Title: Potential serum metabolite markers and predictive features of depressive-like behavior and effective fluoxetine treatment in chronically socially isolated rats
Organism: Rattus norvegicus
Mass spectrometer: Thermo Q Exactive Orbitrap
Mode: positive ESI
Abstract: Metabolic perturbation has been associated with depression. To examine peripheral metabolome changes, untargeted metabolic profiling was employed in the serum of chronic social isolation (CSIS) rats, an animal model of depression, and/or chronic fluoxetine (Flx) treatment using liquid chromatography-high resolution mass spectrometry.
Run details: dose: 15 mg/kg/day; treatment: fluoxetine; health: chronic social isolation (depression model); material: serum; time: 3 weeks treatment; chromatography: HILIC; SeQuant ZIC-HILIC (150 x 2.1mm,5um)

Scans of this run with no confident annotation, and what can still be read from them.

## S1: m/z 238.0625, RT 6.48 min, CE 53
strong (>30%): 125.016 [C7H6Cl+]
medium (5-30%): 89.039 [C7H5+] 115.055 [C9H7+] 116.062 128.062 [C10H8+•] 129.070 [C10H9+] 163.031 [C10H8Cl+] 179.063 [C11H12Cl+] 207.058 220.089
weak (<5%): 67.055 90.047 99.000 149.016 152.027 153.070 [C12H9+] 154.078 165.011
Annotation: Ion formula probably C12H13ClNO2+. The spectrum may be mixed.

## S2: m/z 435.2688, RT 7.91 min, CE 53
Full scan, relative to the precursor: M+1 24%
strong (>30%): 85.029 [C4H5O2+]
medium (5-30%): 57.034 [C3H5O+] 60.081 [C3H10N+] 218.139 [C10H20NO4+]
weak (<5%): 84.081 159.066 435.271 [C20H39N2O8+ (precursor)]
Annotation: Ion formula probably C20H39N2O8+. This ion alone may not settle the call.

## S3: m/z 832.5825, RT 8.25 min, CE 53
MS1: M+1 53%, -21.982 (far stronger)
strong (>30%): 71.073 86.097 [C5H12N+] 98.984 125.000 184.074 832.586 [C46H84NNaO8P+ (precursor)]
medium (5-30%): 60.081 [C3H10N+] 104.107 [C5H14NO+]
weak (<5%): 58.066 [C3H8N+] 70.065 116.995
Annotation: Likely the lipid PC 38:4 (C46H84NO8P, [M+Na]+). This ion alone may not settle the call.
